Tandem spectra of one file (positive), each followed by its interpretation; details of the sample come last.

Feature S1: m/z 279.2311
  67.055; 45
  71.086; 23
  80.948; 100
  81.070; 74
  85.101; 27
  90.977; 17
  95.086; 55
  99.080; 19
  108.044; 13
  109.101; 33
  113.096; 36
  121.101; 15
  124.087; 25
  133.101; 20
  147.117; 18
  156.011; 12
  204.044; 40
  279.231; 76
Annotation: Ion formula probably C18H31O2+. It comes off at 333 s.
Assigned peaks: m/z 67.055 C5H7+; m/z 71.086 C5H11+; m/z 81.070 C6H9+; m/z 85.101 C6H13+; m/z 95.086 C7H11+; m/z 99.080 C6H11O+; m/z 109.101 C8H13+; m/z 113.096 C7H13O+; m/z 121.101 C9H13+; m/z 133.101 C10H13+; m/z 147.117 C11H15+; m/z 279.231 precursor

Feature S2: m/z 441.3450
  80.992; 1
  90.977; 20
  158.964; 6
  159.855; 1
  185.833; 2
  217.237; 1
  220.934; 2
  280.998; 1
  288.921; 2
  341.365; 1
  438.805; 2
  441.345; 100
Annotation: Composition C26H46N2NaO2+; not identified further. This ion alone may not settle the call. It comes off at 334 s.

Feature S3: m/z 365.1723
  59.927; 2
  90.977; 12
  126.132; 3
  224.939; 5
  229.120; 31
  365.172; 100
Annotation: Ion formula probably C21H26NaO4+. It comes off at 334 s.
Candidates for C21H26O4 [M+Na]+, with the chance of each: CCC(C)=CC(=O)OC1c2c(C)coc2C(=O)C2=CCCC(C)C21C (0.12); not listed (0.88)
Assigned peaks: m/z 229.120 C13H18NaO2+; m/z 365.172 precursor

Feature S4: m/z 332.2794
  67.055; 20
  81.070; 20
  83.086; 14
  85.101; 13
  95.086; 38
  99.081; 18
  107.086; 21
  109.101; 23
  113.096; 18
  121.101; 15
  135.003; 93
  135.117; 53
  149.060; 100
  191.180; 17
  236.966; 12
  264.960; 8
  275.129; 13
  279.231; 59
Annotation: C18H38NO4+; most likely C18H34O4 as [M+NH4]+. No structure assigned. It comes off at 335 s.
Assigned peaks: m/z 67.055 C5H7+; m/z 81.070 C6H9+; m/z 83.086 C6H11+; m/z 85.101 C6H13+; m/z 95.086 C7H11+; m/z 99.081 C6H11O+; m/z 107.086 C8H11+; m/z 109.101 C8H13+; m/z 113.096 C7H13O+; m/z 121.101 C9H13+; m/z 135.117 C10H15+; m/z 279.231 C18H31O2+

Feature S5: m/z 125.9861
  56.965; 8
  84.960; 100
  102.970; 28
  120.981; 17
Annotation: Probably not a sample metabolite as such: calcium adduct ion, CaC3H4NO2+. It comes off at 335 s.

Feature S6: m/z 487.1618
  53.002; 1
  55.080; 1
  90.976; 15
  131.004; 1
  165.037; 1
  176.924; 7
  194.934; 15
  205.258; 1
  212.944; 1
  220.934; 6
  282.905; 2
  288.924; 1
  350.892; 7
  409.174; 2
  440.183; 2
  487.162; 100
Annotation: Ion formula probably C20H34NaO8P2+. This ion alone may not settle the call. It comes off at 336 s.

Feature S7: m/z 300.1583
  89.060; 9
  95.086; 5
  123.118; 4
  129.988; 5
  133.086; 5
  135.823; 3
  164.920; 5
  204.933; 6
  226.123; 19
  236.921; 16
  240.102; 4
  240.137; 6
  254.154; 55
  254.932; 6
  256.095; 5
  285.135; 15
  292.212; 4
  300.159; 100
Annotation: Ion formula probably C18H22NO3+. This scan alone may not settle the call. It comes off at 337 s.
Assigned peaks: m/z 95.086 C7H11+; m/z 123.118 C9H15+; m/z 226.123 C15H16NO+; m/z 240.102 C15H14NO2+; m/z 254.154 C17H20NO+; m/z 300.159 precursor

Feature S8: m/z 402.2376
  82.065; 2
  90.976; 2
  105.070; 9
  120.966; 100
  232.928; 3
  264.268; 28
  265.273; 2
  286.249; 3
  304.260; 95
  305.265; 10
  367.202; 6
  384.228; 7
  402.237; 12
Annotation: Composition C18H38NNaO5P+; not identified further. It comes off at 337 s.
